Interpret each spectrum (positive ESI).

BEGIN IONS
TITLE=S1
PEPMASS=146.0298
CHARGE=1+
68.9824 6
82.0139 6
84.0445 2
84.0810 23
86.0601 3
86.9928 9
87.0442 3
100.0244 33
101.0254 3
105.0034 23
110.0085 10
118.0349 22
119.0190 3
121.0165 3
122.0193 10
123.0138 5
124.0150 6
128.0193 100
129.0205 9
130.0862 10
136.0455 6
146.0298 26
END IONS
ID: Reads as magnesium adduct ion (MgC3H8NO4+). Eluted at 0.3 min.

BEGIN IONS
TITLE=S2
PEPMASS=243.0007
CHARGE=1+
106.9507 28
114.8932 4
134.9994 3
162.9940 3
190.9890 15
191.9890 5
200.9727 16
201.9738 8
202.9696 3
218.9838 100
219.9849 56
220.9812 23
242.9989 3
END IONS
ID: Likely inorganic or metal-containing ion. Eluted at 0.3 min.

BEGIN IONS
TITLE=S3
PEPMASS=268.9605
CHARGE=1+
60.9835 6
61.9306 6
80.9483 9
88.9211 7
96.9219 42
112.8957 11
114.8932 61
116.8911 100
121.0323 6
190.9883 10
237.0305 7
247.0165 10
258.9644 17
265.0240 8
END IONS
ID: Likely inorganic or metal-containing ion. Eluted at 0.3 min.

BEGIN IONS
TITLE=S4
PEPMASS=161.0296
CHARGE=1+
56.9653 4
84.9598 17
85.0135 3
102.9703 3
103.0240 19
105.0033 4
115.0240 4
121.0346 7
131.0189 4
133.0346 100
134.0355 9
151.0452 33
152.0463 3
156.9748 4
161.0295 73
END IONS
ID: Reads as magnesium adduct ion (MgC4H9O5+). Eluted at 0.3 min.

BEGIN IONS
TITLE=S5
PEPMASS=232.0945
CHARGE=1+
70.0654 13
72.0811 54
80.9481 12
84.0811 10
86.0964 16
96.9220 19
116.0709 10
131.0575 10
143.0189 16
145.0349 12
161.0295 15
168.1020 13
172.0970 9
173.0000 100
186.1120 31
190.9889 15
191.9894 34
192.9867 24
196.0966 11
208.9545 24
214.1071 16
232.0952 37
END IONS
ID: Tentative composition C8H19KNO4+. Another ion of the same compound would help confirm this. Much of the strong signal is not assigned to this ion. Eluted at 0.3 min.

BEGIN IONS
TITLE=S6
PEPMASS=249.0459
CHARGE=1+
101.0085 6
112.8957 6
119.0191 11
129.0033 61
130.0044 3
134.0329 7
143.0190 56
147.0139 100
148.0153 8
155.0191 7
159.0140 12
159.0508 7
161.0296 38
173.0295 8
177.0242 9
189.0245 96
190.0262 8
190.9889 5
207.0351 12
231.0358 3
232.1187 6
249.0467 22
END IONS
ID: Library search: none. No confident formula. Losses from the precursor: C2H2O to 207.0351, C2H4O2 to 189.0245. Eluted at 0.3 min.

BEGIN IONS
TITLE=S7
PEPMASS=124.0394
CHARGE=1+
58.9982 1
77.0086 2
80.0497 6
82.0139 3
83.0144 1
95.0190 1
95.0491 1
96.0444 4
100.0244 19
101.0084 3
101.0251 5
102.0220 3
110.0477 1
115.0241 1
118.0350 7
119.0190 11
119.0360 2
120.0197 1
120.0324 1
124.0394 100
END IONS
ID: Ion formula C6H6NO2+; adduct and structure open. Eluted at 0.3 min.

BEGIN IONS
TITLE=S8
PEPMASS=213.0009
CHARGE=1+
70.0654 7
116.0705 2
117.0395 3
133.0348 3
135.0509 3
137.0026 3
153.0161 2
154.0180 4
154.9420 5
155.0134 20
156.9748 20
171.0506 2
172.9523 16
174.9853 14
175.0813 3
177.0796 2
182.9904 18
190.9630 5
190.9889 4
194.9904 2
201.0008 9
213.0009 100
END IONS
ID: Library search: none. No confident formula. Losses from the precursor: H2O to 194.9904, CH2O to 182.9904, HPO3 to 133.0348. Eluted at 0.3 min.

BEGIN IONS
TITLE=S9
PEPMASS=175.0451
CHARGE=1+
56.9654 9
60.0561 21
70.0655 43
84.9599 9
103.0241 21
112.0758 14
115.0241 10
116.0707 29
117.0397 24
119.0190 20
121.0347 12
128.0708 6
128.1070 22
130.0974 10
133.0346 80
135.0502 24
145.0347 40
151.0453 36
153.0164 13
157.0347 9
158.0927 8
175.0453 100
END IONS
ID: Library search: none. No confident formula. Losses from the precursor: H2O to 157.0347, CH2O to 145.0347, C2H2O to 133.0346, C2H4O2 to 115.0241. Eluted at 0.3 min.

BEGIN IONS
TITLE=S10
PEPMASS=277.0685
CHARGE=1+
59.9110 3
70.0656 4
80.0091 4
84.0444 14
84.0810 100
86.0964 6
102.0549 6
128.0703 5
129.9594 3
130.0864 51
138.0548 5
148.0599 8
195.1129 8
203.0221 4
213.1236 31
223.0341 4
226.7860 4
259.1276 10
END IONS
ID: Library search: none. No confident formula. Small ions: 130.0864 C6H12NO2+, 102.0549 C4H8NO2+, 86.0964 C5H12N+, 84.0810 C5H10N+, 84.0444 C4H6NO+. Eluted at 0.3 min.

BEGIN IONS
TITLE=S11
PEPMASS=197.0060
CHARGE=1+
117.0396 2
137.0388 1
138.9642 4 C3NaO5+ (C3H6O lost)
139.0344 6
152.0702 2
156.9748 63 C3H2NaO6+ (C3H4 lost)
157.9755 3
172.9520 2
173.0297 1
174.9853 47
175.9861 2
176.9904 2
178.9953 3 C6H4NaO5+ (H2O lost)
179.0814 2
179.9907 2
197.0060 100 C6H6NaO6+ (precursor)
END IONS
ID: Tentative composition C6H6NaO6+. Another ion of the same compound would help confirm this. Eluted at 0.3 min.

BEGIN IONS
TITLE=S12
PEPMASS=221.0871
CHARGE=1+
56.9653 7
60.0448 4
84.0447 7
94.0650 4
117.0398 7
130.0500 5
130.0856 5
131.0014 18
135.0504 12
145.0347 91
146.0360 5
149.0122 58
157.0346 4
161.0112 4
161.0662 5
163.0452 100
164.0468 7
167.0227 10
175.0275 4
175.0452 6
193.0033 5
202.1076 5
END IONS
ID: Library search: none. No confident formula. Eluted at 0.3 min.

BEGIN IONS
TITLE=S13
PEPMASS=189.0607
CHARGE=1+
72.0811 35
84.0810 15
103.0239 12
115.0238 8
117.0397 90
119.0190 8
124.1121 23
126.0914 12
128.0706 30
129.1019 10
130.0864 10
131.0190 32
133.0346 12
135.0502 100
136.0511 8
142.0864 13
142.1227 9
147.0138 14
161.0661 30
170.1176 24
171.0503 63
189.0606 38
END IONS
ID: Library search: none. No confident formula. Losses from the precursor: H2O to 171.0503, CO to 161.0661, C3H6 to 147.0138. Eluted at 0.3 min.

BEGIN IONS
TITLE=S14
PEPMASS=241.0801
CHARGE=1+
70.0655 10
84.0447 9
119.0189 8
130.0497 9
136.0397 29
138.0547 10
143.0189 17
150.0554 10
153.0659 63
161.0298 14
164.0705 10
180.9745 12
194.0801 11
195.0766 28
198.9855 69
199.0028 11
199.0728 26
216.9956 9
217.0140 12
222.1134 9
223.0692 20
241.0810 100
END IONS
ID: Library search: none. No confident formula. Losses from the precursor: H2O to 223.0692. Small ions: 153.0659 C7H9N2O2+, 138.0547 C7H8NO2+, 130.0497 C5H8NO3+, 84.0447 C4H6NO+, 70.0655 C4H8N+. Eluted at 0.3 min.

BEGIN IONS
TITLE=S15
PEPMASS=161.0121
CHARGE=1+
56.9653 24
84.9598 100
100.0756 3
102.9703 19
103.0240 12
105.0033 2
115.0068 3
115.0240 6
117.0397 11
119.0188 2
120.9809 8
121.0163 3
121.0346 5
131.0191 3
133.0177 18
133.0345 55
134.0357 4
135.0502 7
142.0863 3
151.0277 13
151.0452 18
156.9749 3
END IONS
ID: Likely metal adduct ion. Eluted at 0.3 min.

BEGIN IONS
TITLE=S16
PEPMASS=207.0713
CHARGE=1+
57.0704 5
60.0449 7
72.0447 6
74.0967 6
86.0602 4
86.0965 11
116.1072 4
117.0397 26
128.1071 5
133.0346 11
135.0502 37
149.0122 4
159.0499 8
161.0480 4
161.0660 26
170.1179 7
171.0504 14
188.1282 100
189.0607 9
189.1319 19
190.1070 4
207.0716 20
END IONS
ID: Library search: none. No confident formula. Losses from the precursor: 2 H2O to 171.0504, CH2O2 to 161.0660. Eluted at 0.3 min.

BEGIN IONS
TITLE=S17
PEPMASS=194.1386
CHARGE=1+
58.0656 4
70.0655 13 C4H8N+
88.0757 9 C4H10NO+
114.0914 14 C6H12NO+ (C2H8O3 lost)
131.0189 4
132.1019 100 C6H14NO2+ (C2H6O2 lost)
133.1052 2
135.0439 13
148.0758 14
149.0121 2
153.0165 2
154.0349 4
158.0984 5
170.9144 2
171.0255 2
176.0703 3
176.1075 2
176.1279 10 C8H18NO3+ (H2O lost)
188.9252 8
189.0356 5
194.1388 71 C8H20NO4+ (precursor)
END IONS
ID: [M]+ of C8H20NO4; best candidate, uncertain: tetrakis(2-hydroxyethyl)azanium, OCC[N+](CCO)(CCO)CCO. This scan alone may not settle the call. Eluted at 0.3 min.
Structure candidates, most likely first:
- tetrakis(2-hydroxyethyl)azanium, OCC[N+](CCO)(CCO)CCO as [M]+ (0.55)
- 2-[2-(2-hydroxyethoxy)ethyl-(2-hydroxyethyl)amino]ethanol, OCCOCCN(CCO)CCO as [M+H]+ (0.03)
- 2,3-dihydroxypropyl-bis(2-hydroxyethyl)-methylazanium, C[N+](CCO)(CCO)CC(O)CO as [M]+ (0.03)
- none of these (0.39)

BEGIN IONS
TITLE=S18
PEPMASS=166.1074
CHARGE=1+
56.0500 7 C3H6N+
58.0656 4 C3H8N+
74.0239 7 C2H4NO2+ (C4H12O2 lost)
74.0604 6 C3H8NO+ (C3H8O3 lost)
95.0491 4 C6H7O+ (H9NO3 lost)
118.0863 52 C5H12NO2+ (CH4O2 lost)
119.0495 2
120.0527 3
120.0805 3
122.0811 4 C4H12NO3+ (C2H4O lost)
123.0441 8
124.0475 6
131.0191 2
138.0549 2
147.0443 2
148.0486 2
148.0758 9
149.0123 2
149.0712 3
153.0164 2
156.9749 3
166.1075 100 C6H16NO4+ (precursor)
END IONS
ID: Tentative composition C6H16NO4+. Another ion of the same compound would help confirm this. Eluted at 0.4 min.

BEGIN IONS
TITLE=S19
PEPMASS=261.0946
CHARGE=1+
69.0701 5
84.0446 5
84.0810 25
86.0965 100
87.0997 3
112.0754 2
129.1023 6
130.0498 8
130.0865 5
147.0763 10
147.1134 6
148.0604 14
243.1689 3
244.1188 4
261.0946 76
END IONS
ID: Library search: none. No confident formula. Small ions: 130.0498 C5H8NO3+, 129.1023 C6H13N2O+, 86.0965 C5H12N+, 84.0810 C5H10N+. Eluted at 0.4 min.

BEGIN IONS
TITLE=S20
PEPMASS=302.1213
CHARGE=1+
55.0546 6 C4H7+
70.0655 13 C4H8N+
84.0809 18 C5H10N+
88.9879 5 C2HO4+
100.0758 10 C5H10NO+
180.8540 7
216.1402 6
241.8889 6
270.3094 7
302.1205 100 C11H21NNaO7+ (precursor)
END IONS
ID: Tentative composition C11H21NNaO7+. Another ion of the same compound would help confirm this. Eluted at 0.4 min.

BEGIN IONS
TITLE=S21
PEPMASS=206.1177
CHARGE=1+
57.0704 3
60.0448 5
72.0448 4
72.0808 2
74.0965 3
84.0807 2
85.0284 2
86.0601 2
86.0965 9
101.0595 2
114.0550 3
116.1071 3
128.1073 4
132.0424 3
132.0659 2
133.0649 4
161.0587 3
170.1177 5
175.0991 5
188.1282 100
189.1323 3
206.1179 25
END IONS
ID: Tentative composition C12H16NO2+. This scan alone may not settle the call. Much of the strong signal is not assigned to this ion. Eluted at 0.4 min.

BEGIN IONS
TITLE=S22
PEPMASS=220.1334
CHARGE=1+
60.0448 10 C2H6NO+
72.0448 7 C3H6NO+
72.0813 7 C4H10N+
74.0604 13 C3H8NO+
84.0810 9 C5H10N+
86.0966 15 C5H12N+
88.1119 8 C5H14N+
100.1117 8 C6H14N+
112.0760 7 C6H10NO+
133.0647 7 C9H9O+ (C4H9NO lost)
146.0809 8
159.0814 8 C11H11O+ (C2H7NO lost)
160.0754 7 C10H10NO+ (C3H8O lost)
175.0870 11
175.1003 9
184.0973 8
189.1148 65 C12H15NO+•
190.1220 26 C12H16NO+ (CH2O lost)
202.0884 7
202.1058 7
202.1438 100
220.1335 52 C13H18NO2+ (precursor)
END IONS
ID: Tentative composition C13H18NO2+. Eluted at 0.4 min.

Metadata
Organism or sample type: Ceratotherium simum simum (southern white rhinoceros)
MS platform: Q Exactive
Sample metadata: extract: methanol-water (1:1); health: healthy; method: C18 reverse phase, positive ESI, Q Exactive; sex: male; material: feces
Data set: SD Zoo - Rhino fecal samples 2019
Repository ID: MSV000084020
